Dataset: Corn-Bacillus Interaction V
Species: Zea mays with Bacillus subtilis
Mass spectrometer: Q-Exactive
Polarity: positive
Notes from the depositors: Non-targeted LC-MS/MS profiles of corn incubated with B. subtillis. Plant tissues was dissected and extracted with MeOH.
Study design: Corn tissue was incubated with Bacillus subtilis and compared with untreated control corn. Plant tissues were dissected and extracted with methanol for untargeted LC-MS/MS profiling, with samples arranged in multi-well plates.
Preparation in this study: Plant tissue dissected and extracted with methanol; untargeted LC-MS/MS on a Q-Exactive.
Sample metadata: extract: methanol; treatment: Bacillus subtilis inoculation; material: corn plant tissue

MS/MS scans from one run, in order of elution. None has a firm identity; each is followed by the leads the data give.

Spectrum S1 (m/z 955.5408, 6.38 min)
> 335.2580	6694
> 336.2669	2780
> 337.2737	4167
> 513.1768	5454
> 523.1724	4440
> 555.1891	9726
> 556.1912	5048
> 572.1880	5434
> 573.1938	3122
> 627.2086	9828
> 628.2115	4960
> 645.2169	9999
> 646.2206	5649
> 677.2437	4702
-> Not annotated.

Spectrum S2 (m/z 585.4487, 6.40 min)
> 79.0544	2678 "C6H7+"
> 81.0701	4772 "C6H9+"
> 93.0701	2715 "C7H9+"
> 95.0855	4480 "C7H11+"
> 105.0699	3139 "C8H9+"
> 107.0856	3896 "C8H11+"
> 109.1013	5112 "C8H13+"
> 119.0856	4448 "C9H11+"
> 121.1013	3222 "C9H13+"
> 133.1012	4206 "C10H13+"
> 135.1168	2639 "C10H15+"
> 145.1011	3952 "C11H13+"
> 147.1169	3928 "C11H15+"
> 275.2003	9999 "C18H27O2+"
-> Ion formula probably C37H61O5+.

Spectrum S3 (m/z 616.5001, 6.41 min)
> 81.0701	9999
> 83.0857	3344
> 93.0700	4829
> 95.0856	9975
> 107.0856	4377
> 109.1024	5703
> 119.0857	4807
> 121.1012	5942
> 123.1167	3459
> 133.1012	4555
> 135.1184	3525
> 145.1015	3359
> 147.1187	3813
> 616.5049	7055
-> Ion formula probably C39H67O5+.

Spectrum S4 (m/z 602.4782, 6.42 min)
> 81.0700	1240 "C6H9+"
> 83.0856	1708 "C6H11+"
> 107.0855	1208 "C8H11+"
> 119.0855	1512 "C9H11+"
> 121.1012	1359 "C9H13+"
> 133.1012	2026 "C10H13+"
> 145.1012	1839 "C11H13+"
> 149.0961	1734 "C10H13O+"
> 163.1118	2093 "C11H15O+"
> 239.1794	1714 "C18H23+"
> 257.1898	2074 "C18H25O+"
> 275.2001	9999 "C18H27O2+"
> 276.2035	2213
> 307.2260	3296 "C19H31O3+"
-> Ion formula probably C37H64NO5+. Confidence 0.56.

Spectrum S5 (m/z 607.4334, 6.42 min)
> 329.2086	1187 "C19H30NaO3+"
> 330.2118	248
> 607.4334	9999 "C37H60NaO5+ precursor"
-> Ion formula probably C37H60NaO5+.

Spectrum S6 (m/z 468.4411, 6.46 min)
> 81.0701	425 "C6H9+"
> 83.0857	205
> 84.0809	586 "C5H10N+"
> 85.0649	759 "C5H9O+"
> 102.0914	2707 "C5H12NO+"
> 123.1168	599
> 311.2937	6347 "C20H39O2+"
> 312.2971	1603
> 328.3206	1144 "C20H42NO2+"
> 329.3239	290
> 368.3524	8280 "C23H46NO2+"
> 369.3557	2527
> 370.3584	207
> 468.4411	9999 "C29H58NO3+ precursor"
-> Tentatively CCCCCCCCCCCCCCCCCC(=O)OCCN1C(C)(C)CC(O)CC1(C)C or a related isomer (C29H57NO3, [M+H]+). Confidence 0.62.
Structure candidates for C29H57NO3 [M+H]+, most likely first: 0.62 CCCCCCCCCCCCCCCCCC(=O)OCCN1C(C)(C)CC(O)CC1(C)C; 0.38 not listed

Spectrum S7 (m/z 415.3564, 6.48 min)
> 119.0856	2678 "C9H11+"
> 120.0896	311
> 123.0811	206
> 135.0814	251
> 151.0754	9999 "C9H11O2+"
> 152.0789	958
> 165.0934	555
> 177.0910	3418 "C11H13O2+"
> 191.1066	2189 "C12H15O2+"
> 192.1122	234
> 205.1225	2198 "C13H17O2+"
> 206.1275	210
> 219.1407	202
> 415.3612	193 "C28H47O2+ precursor"
-> Ion formula probably C28H47O2+. Confidence 0.87.
Structure candidates for C28H46O2 [M+H]+, most likely first: 0.28 CC(C)=CCCC(C)CCCC(C)CCCC1(C)CCc2cc(O)c(C)c(C)c2O1; 0.13 CC(C)=CCCC(C)CCCC(C)CCCC1(C)CCc2c(C)c(O)cc(C)c2O1; 0.59 not listed

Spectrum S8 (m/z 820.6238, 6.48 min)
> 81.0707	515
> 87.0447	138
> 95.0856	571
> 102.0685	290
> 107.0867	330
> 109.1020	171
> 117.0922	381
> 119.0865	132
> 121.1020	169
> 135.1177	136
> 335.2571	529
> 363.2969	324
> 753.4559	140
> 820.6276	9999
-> Fragments with one fitting formula: 95.0856 C7H11+, 87.0447 C4H7O2+.

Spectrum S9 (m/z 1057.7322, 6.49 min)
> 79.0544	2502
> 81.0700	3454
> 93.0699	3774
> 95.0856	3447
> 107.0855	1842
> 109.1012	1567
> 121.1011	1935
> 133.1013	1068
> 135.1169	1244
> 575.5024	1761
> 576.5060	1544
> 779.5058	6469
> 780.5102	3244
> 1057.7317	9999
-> Fragments with one fitting formula: 135.1169 C10H15+, 133.1013 C10H13+, 121.1011 C9H13+, 109.1012 C8H13+, 107.0855 C8H11+, 95.0856 C7H11+, 93.0699 C7H9+, 81.0700 C6H9+, 79.0544 C6H7+.

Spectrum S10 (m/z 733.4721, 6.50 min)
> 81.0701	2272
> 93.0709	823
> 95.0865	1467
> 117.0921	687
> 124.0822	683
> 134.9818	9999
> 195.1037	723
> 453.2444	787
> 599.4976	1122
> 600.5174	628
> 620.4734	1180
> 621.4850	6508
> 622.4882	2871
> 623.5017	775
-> Fragments with one fitting formula: 81.0701 C6H9+.

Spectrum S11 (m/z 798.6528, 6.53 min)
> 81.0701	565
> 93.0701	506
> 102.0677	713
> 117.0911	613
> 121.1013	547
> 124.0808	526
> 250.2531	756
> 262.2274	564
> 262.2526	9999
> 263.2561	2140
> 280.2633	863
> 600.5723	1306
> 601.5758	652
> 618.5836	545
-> Fragments with one fitting formula: 121.1013 C9H13+, 117.0911 C6H13O2+, 93.0701 C7H9+, 81.0701 C6H9+.

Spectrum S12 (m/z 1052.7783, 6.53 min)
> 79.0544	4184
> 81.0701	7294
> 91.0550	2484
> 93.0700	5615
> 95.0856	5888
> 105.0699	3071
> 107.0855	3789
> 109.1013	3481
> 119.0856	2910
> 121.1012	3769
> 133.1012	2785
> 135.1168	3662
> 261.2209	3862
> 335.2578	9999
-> Fragments with one fitting formula: 135.1168 C10H15+, 133.1012 C10H13+, 121.1012 C9H13+, 119.0856 C9H11+, 109.1013 C8H13+, 107.0855 C8H11+, 105.0699 C8H9+, 95.0856 C7H11+, 93.0700 C7H9+, 81.0701 C6H9+, 79.0544 C6H7+.

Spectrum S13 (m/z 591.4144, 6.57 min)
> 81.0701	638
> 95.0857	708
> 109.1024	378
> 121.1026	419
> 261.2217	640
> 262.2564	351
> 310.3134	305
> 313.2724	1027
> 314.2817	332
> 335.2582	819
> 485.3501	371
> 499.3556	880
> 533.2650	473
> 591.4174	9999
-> Composition C40H56NaO2+; not identified further. Another ion of the same compound would help confirm this.

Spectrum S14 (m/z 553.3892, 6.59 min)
> 263.1978	482 "C15H28NaO2+"
> 313.1801	9999 "C15H30NaO3S+"
> 314.1833	1977
> 315.1774	420
> 553.3895	4797 "C30H58NaO5S+ precursor"
-> Ion C30H58NaO5S+, likely [M+Na]+ of C30H58O5S; structure open. Confidence 0.71.
Structure candidates for C30H58O5S [M+Na]+, most likely first: 0.37 Didodecyl 3,3'-sulphinylbispropionate, CCCCCCCCCCCCOC(=O)CC[S+]([O-])CCC(=O)OCCCCCCCCCCCC; 0.63 not listed

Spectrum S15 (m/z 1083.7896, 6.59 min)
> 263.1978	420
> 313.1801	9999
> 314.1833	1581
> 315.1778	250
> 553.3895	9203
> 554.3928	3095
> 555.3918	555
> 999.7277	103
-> Ion formula probably C60H116NaO10S2+. Another ion of the same compound would help confirm this. Some main peaks are unassigned, so the spectrum may be mixed.

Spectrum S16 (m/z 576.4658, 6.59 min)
> 77.0058	421 "C2H5OS+"
> 83.0856	468 "C6H11+"
> 85.1013	1334 "C6H13+"
> 97.1012	1011 "C7H13+"
> 105.0005	9999 "C3H5O2S+"
> 106.0044	347
> 111.1168	842 "C8H15+"
> 123.0110	770 "C3H7O3S+"
> 273.1879	511 "C15H29O2S+"
> 291.1982	469 "C15H31O3S+"
> 345.2095	1144
> 447.3466	435
> 531.4075	718 "C30H59O5S+ (loss of C2H7N)"
> 532.4109	355
-> Ion C32H66NO5S+, likely [M+NH4]+ of C32H62O5S; structure open. Confidence 0.81.
Structure candidates for C32H62O5S [M+NH4]+, most likely first: 0.19 CCCCCCCCCCCCCCOC(=O)CCS(=O)CCC(=O)OCCCCCCCCCCCC (in silico); 0.81 not listed

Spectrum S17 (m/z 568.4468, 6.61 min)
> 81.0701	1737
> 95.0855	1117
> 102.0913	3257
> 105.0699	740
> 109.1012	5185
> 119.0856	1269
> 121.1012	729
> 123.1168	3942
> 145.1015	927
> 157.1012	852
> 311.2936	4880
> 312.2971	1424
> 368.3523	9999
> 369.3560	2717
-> Fragments with one fitting formula: 157.1012 C12H13+, 145.1015 C11H13+, 121.1012 C9H13+, 119.0856 C9H11+, 109.1012 C8H13+, 105.0699 C8H9+, 102.0913 C5H12NO+, 95.0855 C7H11+, 81.0701 C6H9+. Formula candidates: C35H58N3O3+ 0.15.

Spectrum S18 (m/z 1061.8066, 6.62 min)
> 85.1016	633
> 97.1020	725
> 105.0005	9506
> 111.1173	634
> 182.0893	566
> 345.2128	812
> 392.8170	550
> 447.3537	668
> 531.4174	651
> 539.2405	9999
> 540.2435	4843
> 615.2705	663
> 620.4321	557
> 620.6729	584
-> Ion formula probably C60H117O10S2+. This scan alone may not settle the call. Some main peaks are unassigned, so the spectrum may be mixed.

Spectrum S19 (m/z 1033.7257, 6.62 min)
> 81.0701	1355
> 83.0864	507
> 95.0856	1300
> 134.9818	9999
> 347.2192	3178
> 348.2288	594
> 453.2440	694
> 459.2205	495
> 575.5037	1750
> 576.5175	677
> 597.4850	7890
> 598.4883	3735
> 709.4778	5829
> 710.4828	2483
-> Fragments with one fitting formula: 95.0856 C7H11+, 81.0701 C6H9+.

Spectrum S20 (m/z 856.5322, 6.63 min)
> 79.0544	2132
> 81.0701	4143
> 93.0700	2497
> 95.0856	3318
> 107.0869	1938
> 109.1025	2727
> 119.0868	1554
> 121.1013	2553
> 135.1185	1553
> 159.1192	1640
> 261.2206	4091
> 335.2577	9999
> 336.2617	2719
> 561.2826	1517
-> Fragments with one fitting formula: 121.1013 C9H13+, 95.0856 C7H11+, 93.0700 C7H9+, 81.0701 C6H9+, 79.0544 C6H7+.

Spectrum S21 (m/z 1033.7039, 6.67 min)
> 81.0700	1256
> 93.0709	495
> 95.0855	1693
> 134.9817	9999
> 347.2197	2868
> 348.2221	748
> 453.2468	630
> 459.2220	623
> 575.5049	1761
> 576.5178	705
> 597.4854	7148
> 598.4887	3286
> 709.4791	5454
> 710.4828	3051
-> Fragments with one fitting formula: 95.0855 C7H11+, 81.0700 C6H9+.

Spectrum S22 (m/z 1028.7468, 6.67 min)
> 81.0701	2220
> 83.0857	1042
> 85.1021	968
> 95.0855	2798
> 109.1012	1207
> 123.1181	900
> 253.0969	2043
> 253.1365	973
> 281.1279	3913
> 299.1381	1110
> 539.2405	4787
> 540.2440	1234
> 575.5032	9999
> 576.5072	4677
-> Fragments with one fitting formula: 109.1012 C8H13+, 95.0855 C7H11+, 83.0857 C6H11+, 81.0701 C6H9+.

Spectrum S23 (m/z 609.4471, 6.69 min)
> 226.9020	76
> 249.3045	87
> 281.2983	92
> 282.2819	331
> 310.3142	103
> 316.1214	110
> 329.2076	1070 "C19H30NaO3+"
> 330.2166	166 "C19H31NaO3+•"
> 436.9806	82
> 554.0365	86
> 609.4488	9999 "C37H62NaO5+ precursor"
-> Ion formula probably C37H62NaO5+. Another ion of the same compound would help confirm this. Confidence 0.83.

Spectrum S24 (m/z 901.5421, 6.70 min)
> 517.2241	3064
> 529.2243	1226
> 535.2311	1371 "C29H33N3O7+•"
> 545.2172	4638 "C33H29N4O4+"
> 546.2208	1946
> 547.2305	1520 "C30H33N3O7+•"
> 563.2421	1791 "C36H35O6+"
> 573.2110	1165 "C34H29N4O5+"
> 591.2407	1209 "C37H35O7+"
> 605.2401	4714 "C35H33N4O6+"
> 606.2426	2524
> 623.2496	9999 "C35H35N4O7+"
> 624.2519	4487
> 625.2610	1061
-> Ion C55H73N4O7+, likely [M+H]+ of C55H72N4O7; structure open. Confidence 0.86.
Structure candidates for C55H72N4O7 [M+H]+, most likely first: 0.25 C=Cc1c(C)c2cc3nc(c4c5[nH]c(cc6nc(cc1[nH]2)C(C=O)=C6CC)c(C)c5C(=O)C4(O)C(=O)OC)C(CCC(=O)OCC=C(C)CCCC(C)CCCC(C)CCCC(C)C)C3C; 0.75 not listed

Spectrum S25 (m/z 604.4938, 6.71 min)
> 83.0856	1675 "C6H11+"
> 93.0698	1191 "C7H9+"
> 95.0493	1161 "C6H7O+"
> 105.0699	1177 "C8H9+"
> 119.0854	1655 "C9H11+"
> 133.1010	1592 "C10H13+"
> 145.1010	1920 "C11H13+"
> 149.0961	1495 "C10H13O+"
> 163.1116	2038 "C11H15O+"
> 239.1796	1539 "C18H23+"
> 257.1898	2207 "C18H25O+"
> 275.2000	9999 "C18H27O2+"
> 276.2032	2315
> 307.2254	2820 "C19H31O3+"
-> Ion formula probably C37H66NO5+. This scan alone may not settle the call. Confidence 0.72.

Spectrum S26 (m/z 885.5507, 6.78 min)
> 474.2024	448 "C27H28N3O5+"
> 475.2096	565
> 519.2396	1017 "C32H31N4O3+"
> 520.2427	454
> 547.2334	9999 "C33H31N4O4+"
> 548.2368	4045
> 549.2416	679
> 579.2595	1157 "C34H35N4O5+"
> 580.2620	506
> 606.2473	1311 "C35H34N4O6+•"
> 607.2545	6987 "C35H35N4O6+"
> 608.2581	2856
> 609.2664	677
> 885.5524	804 "C55H73N4O6+ precursor"
-> Ion C55H73N4O6+, likely [M+H]+ of C55H72N4O6; structure open. Confidence 0.89.
Structure candidates for C55H72N4O6 [M+H]+, most likely first: 0.30 C=CC1=C(C)C2=NC1=CC1=NC(=C(CC)C1=CO)C=c1[nH]c3c(c1C)C(=O)C(C(=O)OC)C=3C1=NC(=C2)C(C)C1CCC(=O)OCC=C(C)CCCC(C)CCCC(C)CCCC(C)C; 0.07 C=CC1=C(C)C2=NC1=CC1=NC(=CC3=NC4=C(C5=NC(=C2)C(C)C5CCC(=O)OCC=C(C)CCCC(C)CCCC(C)CCCC(C)C)C(O)(C(=O)OC)C(=O)C4=C3C)C(CC)=C1C; 0.04 C=CC1=C2C=C3N=C(C=c4[nH]c5c(c4C)C(=O)C(C(=O)OC)C=5C4=NC(=CC(=N2)C1=CO)C(C)C4CCC(=O)OCC=C(C)CCCC(C)CCCC(C)CCCC(C)C)C(CC)=C3C; 0.59 not listed

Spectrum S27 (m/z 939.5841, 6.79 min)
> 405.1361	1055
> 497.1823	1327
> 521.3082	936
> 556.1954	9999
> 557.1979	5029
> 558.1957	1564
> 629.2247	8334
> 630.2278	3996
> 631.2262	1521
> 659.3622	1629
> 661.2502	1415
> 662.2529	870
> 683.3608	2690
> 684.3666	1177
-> No confident match or formula.

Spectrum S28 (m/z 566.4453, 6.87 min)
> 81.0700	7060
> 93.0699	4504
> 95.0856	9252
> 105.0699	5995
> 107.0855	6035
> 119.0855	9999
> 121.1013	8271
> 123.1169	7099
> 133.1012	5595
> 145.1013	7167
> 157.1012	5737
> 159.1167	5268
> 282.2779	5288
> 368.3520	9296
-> Fragments with one fitting formula: 159.1167 C12H15+, 157.1012 C12H13+, 145.1013 C11H13+, 133.1012 C10H13+, 121.1013 C9H13+, 119.0855 C9H11+, 107.0855 C8H11+, 105.0699 C8H9+, 95.0856 C7H11+, 93.0699 C7H9+, 81.0700 C6H9+. Formula candidates: C30H64NO6S+ 0.16.

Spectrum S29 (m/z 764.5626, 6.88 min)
> 87.0448	242 "C4H7O2+"
> 89.0600	158
> 92.9517	109
> 102.0684	403
> 109.1019	125 "C8H13+"
> 117.0919	375 "C6H13O2+"
> 128.0357	113
> 133.0867	118
> 175.1353	112 "C12H17N+•"
> 482.3168	444
> 574.5009	152 "C40H64NO+"
> 575.5092	168
> 734.8155	120
> 764.5646	9999 "C42H79NNaO9+ precursor"
-> Ion formula probably C42H79NNaO9+. This scan alone may not settle the call. Confidence 0.76.
